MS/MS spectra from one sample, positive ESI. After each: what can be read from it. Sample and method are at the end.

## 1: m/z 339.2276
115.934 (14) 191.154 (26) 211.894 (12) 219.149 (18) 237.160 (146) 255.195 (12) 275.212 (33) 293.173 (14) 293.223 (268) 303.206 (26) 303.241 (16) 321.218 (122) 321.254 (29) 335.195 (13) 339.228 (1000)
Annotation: Likely formula C18H30N2O4 ([M+H]+, ion C18H31N2O4+). Estimated probability 0.87. Eluted at 320 s.
Peak assignments: m/z 339.228 C18H31N2O4+ precursor; m/z 321.218 C18H29N2O3+ (H2O lost); m/z 293.223 C17H29N2O2+ (CH2O2 lost); m/z 275.212 C17H27N2O+ (CH2O2 + H2O lost); m/z 237.160 C13H21N2O2+ (C5H10O2 lost); m/z 219.149 C13H19N2O+ (C5H12O3 lost); m/z 191.154 C12H19N2+ (C6H12O4 lost)

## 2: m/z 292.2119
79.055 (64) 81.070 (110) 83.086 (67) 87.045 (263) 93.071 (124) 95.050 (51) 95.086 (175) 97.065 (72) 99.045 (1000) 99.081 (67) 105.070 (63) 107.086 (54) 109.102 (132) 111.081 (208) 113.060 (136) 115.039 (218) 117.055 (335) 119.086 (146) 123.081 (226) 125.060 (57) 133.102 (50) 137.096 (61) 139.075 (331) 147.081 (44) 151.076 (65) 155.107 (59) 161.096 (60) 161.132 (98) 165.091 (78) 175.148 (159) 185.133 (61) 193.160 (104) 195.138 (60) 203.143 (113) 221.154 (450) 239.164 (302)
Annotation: A weak lead: FA 14:1;O3, C14H26O5, [M+NH4]+. Estimated probability 0.70. Eluted at 337 s.
Peak assignments: m/z 239.164 C14H23O3+ (2 H2O + NH3 lost); m/z 221.154 C14H21O2+ (H9NO3 lost); m/z 203.143 C14H19O+ (H11NO4 lost); m/z 195.138 C12H19O2+ (C2H11NO3 lost); m/z 193.160 C13H21O+ (CH9NO4 lost); m/z 175.148 C13H19+ (CH11NO5 lost); m/z 161.132 C12H17+ (C2H13NO5 lost); m/z 161.096 C11H13O+ (C3H17NO4 lost); m/z 155.107 C9H15O2+ (C5H15NO3 lost); m/z 151.076 C9H11O2+ (C5H19NO3 lost); m/z 147.081 C10H11O+ (C4H19NO4 lost); m/z 139.075 C8H11O2+ (C6H19NO3 lost); m/z 137.096 C9H13O+ (C5H17NO4 lost); m/z 133.102 C10H13+ (C4H17NO5 lost); m/z 125.060 C7H9O2+ (C7H21NO3 lost); m/z 123.081 C8H11O+ (C6H19NO4 lost); m/z 119.086 C9H11+ (C5H19NO5 lost); m/z 117.055 C5H9O3+ (C9H21NO2 lost); m/z 115.039 C5H7O3+ (C9H23NO2 lost); m/z 113.060 C6H9O2+ (C8H21NO3 lost); m/z 111.081 C7H11O+ (C7H19NO4 lost); m/z 109.102 C8H13+ (C6H17NO5 lost); m/z 107.086 C8H11+ (C6H19NO5 lost); m/z 105.070 C8H9+ (C6H21NO5 lost); m/z 99.081 C6H11O+ (C8H19NO4 lost); m/z 99.045 C5H7O2+ (C9H23NO3 lost); m/z 97.065 C6H9O+ (C8H21NO4 lost); m/z 95.086 C7H11+ (C7H19NO5 lost); m/z 95.050 C6H7O+ (C8H23NO4 lost); m/z 93.071 C7H9+ (C7H21NO5 lost); m/z 87.045 C4H7O2+; m/z 83.086 C6H11+; m/z 81.070 C6H9+; m/z 79.055 C6H7+

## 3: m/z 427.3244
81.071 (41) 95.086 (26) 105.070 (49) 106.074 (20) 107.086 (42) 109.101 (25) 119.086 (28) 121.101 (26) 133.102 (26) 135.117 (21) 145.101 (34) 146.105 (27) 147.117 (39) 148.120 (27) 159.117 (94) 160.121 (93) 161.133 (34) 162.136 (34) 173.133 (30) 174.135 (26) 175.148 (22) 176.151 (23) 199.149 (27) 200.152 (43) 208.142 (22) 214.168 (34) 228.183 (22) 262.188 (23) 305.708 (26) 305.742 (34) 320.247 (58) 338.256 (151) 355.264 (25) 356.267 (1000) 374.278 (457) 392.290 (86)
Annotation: Ion formula C24H44NO5+; adduct and structure open. What was isolated is the M+1 isotope of that ion. Eluted at 420 s.

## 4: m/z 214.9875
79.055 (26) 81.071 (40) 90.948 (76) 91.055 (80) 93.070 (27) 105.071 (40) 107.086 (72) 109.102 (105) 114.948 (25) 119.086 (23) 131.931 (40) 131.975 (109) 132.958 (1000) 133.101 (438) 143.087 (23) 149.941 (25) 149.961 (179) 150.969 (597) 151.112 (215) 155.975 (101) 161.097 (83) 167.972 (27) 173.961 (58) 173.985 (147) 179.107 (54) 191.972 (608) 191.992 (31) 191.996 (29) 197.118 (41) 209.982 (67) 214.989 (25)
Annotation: Reads as inorganic or metal-containing ion. Estimated probability 0.80. Eluted at 311 s.

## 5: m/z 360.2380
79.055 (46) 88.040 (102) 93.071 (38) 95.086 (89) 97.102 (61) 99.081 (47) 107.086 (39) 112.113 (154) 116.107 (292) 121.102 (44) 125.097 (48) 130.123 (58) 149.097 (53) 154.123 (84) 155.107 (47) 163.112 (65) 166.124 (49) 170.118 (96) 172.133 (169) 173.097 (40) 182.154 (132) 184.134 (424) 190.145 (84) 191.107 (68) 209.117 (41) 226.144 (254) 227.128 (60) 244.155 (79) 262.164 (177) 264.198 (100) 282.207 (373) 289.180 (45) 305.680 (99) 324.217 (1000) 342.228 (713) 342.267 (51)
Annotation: Likely formula C18H33NO6 ([M+H]+, ion C18H34NO6+). This scan alone may not settle the call. Estimated probability 0.88. Eluted at 382 s.
Peak assignments: m/z 342.228 C18H32NO5+ (H2O lost); m/z 324.217 C18H30NO4+ (2 H2O lost); m/z 289.180 C18H25O3+ (H9NO3 lost); m/z 282.207 C16H28NO3+ (C2H6O3 lost); m/z 244.155 C12H22NO4+ (C6H12O2 lost); m/z 227.128 C12H19O4+ (C6H15NO2 lost); m/z 226.144 C12H20NO3+ (C6H14O3 lost); m/z 191.107 C12H15O2+ (C6H19NO4 lost); m/z 190.145 C9H20NO3+ (C9H14O3 lost); m/z 184.134 C10H18NO2+ (C8H16O4 lost); m/z 182.154 C11H20NO+ (C7H14O5 lost); m/z 173.097 C12H13O+ (C6H21NO5 lost); m/z 172.133 C9H18NO2+ (C9H16O4 lost); m/z 170.118 C9H16NO2+ (C9H18O4 lost); m/z 166.124 C10H16NO+ (C8H18O5 lost); m/z 163.112 C11H15O+ (C7H19NO5 lost); m/z 155.107 C9H15O2+; m/z 154.123 C9H16NO+; m/z 149.097 C10H13O+; m/z 130.123 C7H16NO+; m/z 125.097 C8H13O+; m/z 121.102 C9H13+; m/z 116.107 C6H14NO+; m/z 112.113 C7H14N+; m/z 99.081 C6H11O+; m/z 97.102 C7H13+; m/z 95.086 C7H11+; m/z 88.040 C3H6NO2+; m/z 79.055 C6H7+

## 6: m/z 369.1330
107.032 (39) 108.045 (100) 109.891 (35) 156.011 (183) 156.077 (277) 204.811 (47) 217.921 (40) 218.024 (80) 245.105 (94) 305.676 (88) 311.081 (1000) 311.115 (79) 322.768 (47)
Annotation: Fragments with one fitting formula: 156.077 C6H10N3O2+, 108.045 C6H6NO+. Eluted at 370 s.

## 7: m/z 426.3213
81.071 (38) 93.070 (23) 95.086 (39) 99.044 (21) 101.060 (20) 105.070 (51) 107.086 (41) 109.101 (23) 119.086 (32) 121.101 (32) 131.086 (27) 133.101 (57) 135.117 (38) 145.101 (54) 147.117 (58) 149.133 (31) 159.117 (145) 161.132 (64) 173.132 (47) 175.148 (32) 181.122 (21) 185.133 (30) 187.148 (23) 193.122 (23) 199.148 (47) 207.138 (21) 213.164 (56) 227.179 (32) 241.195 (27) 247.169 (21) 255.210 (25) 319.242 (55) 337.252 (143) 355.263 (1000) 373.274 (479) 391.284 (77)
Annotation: Likely Muricholic acid, CC(CCC(=O)O)C1CCC2C3C(O)C(O)C4CC(O)CCC4(C)C3CCC12C (C24H40O5, [M+NH4]+). Class: Steroids and steroid derivatives. Estimated probability 0.73. Eluted at 419 s.
Structure candidates for C24H40O5 [M+NH4]+, most likely first: Muricholic acid, CC(CCC(=O)O)C1CCC2C3C(O)C(O)C4CC(O)CCC4(C)C3CCC12C (73%); CC(CCC(=O)O)C1CCC2C3C(O)CC4CC(O)CCC4(C)C3C(O)CC12C (5%); none of these (22%)
Peak assignments: m/z 373.274 C24H37O3+ (2 H2O + NH3 lost); m/z 355.263 C24H35O2+ (H9NO3 lost); m/z 213.164 C16H21+; m/z 199.148 C15H19+; m/z 173.132 C13H17+; m/z 161.132 C12H17+; m/z 159.117 C12H15+; m/z 147.117 C11H15+; m/z 145.101 C11H13+; m/z 133.101 C10H13+; m/z 107.086 C8H11+; m/z 105.070 C8H9+

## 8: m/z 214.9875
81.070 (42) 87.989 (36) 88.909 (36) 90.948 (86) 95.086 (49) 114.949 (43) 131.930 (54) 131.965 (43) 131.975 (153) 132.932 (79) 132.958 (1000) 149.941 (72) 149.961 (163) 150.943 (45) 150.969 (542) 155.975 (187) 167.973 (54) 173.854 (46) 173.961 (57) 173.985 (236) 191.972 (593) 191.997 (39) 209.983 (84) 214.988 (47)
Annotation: Reads as inorganic or metal-containing ion. Estimated probability 0.80. Eluted at 403 s.

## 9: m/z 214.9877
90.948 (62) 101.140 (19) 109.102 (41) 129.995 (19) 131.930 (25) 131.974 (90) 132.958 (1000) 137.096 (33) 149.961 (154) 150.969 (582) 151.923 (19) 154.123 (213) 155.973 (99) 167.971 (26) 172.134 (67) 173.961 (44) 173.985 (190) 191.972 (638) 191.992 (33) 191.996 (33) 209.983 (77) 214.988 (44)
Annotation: Reads as inorganic or metal-containing ion. Estimated probability 0.80. Eluted at 285 s.

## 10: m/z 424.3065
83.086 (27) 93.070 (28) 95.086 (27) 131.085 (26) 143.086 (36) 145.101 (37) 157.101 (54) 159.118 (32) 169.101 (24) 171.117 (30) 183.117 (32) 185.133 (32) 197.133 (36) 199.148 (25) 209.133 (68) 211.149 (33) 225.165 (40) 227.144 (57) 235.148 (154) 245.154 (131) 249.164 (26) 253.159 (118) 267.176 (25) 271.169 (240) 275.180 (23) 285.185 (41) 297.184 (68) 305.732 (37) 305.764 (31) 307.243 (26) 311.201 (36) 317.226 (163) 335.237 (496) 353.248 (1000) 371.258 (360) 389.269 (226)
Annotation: Tentatively 7-Ketodeoxycholic acid, CC(CCC(=O)O)C1CCC2C3C(=O)CC4CC(O)CCC4(C)C3CC(O)C12C (C24H38O5, [M+NH4]+). Class: Steroids and steroid derivatives. Estimated probability 0.66. Eluted at 414 s.
Structure candidates for C24H38O5 [M+NH4]+, most likely first: 7-Ketodeoxycholic acid, CC(CCC(=O)O)C1CCC2C3C(=O)CC4CC(O)CCC4(C)C3CC(O)C12C (66%); none of these (34%)
Peak assignments: m/z 389.269 C24H37O4+ (H2O + NH3 lost); m/z 371.258 C24H35O3+ (2 H2O + NH3 lost); m/z 353.248 C24H33O2+ (H9NO3 lost); m/z 335.237 C24H31O+ (H11NO4 lost); m/z 227.144 C16H19O+ (C8H23NO4 lost); m/z 225.165 C17H21+ (C7H21NO5 lost); m/z 209.133 C16H17+; m/z 157.101 C12H13+

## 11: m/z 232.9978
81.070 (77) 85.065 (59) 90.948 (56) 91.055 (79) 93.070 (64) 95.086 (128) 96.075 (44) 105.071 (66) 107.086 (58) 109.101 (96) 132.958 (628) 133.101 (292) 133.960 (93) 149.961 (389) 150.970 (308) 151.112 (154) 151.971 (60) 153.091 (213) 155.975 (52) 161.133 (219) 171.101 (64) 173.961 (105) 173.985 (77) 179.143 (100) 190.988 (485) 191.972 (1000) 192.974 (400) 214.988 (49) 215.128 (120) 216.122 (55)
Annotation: Reads as inorganic or metal-containing ion. Estimated probability 0.80. Eluted at 334 s.

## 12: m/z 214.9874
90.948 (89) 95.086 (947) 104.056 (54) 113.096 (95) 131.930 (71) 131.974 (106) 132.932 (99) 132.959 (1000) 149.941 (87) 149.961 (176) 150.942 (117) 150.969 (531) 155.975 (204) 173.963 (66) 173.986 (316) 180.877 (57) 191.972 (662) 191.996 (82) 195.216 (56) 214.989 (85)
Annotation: Reads as inorganic or metal-containing ion. Estimated probability 0.80. Eluted at 425 s.

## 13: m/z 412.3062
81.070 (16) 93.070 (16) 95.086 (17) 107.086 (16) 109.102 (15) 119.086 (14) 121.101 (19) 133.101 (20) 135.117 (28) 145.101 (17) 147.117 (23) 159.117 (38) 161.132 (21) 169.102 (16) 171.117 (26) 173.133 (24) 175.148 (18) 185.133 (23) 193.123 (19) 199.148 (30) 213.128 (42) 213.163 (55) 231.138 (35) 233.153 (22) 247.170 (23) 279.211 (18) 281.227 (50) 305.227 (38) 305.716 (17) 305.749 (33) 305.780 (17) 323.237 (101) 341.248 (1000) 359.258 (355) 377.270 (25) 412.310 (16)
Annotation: Tentatively Norcholic acid, CC(CC(=O)O)C1CCC2C3C(O)CC4CC(O)CCC4(C)C3CC(O)C12C (C23H38O5, [M+NH4]+). Class: Steroids and steroid derivatives. Estimated probability 0.53. Eluted at 412 s.
Structure candidates for C23H38O5 [M+NH4]+, most likely first: Norcholic acid, CC(CC(=O)O)C1CCC2C3C(O)CC4CC(O)CCC4(C)C3CC(O)C12C (53%); CC(CCC(=O)O)C1CCC2C1C(O)CC1C2C(O)CC2CC(O)CCC21C (8%); CC(CCC(=O)O)C1CCC2C3C(O)CC4CC(O)CCC4C3CC(O)C12C (5%); Noravicholic acid, CC(CC(=O)O)C1C(O)CC2C3C(O)CC4CC(O)CCC4(C)C3CCC21C (4%); CC(CCC(=O)O)C1C(O)CC2C1CCC1C2C(O)CC2CC(O)CCC21C (4%); none of these (26%)
Peak assignments: m/z 412.310 C23H42NO5+ precursor; m/z 359.258 C23H35O3+ (2 H2O + NH3 lost); m/z 341.248 C23H33O2+ (H9NO3 lost); m/z 323.237 C23H31O+ (H11NO4 lost); m/z 281.227 C21H29+ (C2H13NO5 lost); m/z 213.128 C15H17O+ (C8H25NO4 lost)

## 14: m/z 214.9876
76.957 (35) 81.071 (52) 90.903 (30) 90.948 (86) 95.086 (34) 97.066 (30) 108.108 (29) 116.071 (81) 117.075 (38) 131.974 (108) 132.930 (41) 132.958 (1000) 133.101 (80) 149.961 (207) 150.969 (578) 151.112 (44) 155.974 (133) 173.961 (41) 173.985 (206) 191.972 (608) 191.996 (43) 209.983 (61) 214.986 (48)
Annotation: Reads as inorganic or metal-containing ion. Estimated probability 0.80. Eluted at 362 s.

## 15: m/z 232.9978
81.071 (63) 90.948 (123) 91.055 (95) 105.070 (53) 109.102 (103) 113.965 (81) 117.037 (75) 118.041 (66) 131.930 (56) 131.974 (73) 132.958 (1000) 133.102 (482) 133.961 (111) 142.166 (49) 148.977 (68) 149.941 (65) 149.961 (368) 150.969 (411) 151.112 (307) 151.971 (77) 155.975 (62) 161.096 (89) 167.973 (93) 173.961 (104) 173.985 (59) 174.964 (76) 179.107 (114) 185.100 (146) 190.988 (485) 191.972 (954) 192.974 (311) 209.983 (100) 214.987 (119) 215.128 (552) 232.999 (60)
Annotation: Reads as inorganic or metal-containing ion. Estimated probability 0.80. Eluted at 313 s.

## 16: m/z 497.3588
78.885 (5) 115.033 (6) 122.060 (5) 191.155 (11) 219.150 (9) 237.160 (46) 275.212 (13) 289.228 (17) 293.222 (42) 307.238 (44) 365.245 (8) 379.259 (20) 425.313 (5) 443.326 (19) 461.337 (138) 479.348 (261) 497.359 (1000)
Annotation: Likely formula C27H48N2O6 ([M+H]+, ion C27H49N2O6+). Estimated probability 0.70. Eluted at 359 s.
Peak assignments: m/z 497.359 C27H49N2O6+ precursor; m/z 479.348 C27H47N2O5+ (H2O lost); m/z 289.228 C18H29N2O+; m/z 275.212 C17H27N2O+; m/z 237.160 C13H21N2O2+; m/z 191.155 C12H19N2+

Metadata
Source: Mus musculus
Acquired on: Q Exactive
Study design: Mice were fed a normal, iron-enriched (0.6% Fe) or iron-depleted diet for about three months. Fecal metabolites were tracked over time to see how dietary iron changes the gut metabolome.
Sample: extract: methanol-water (4:1); material: feces; health: healthy; method: C18 reverse phase, positive ESI, Q Exactive
Dataset: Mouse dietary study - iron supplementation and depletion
Keywords: Dietary study, iron, metals
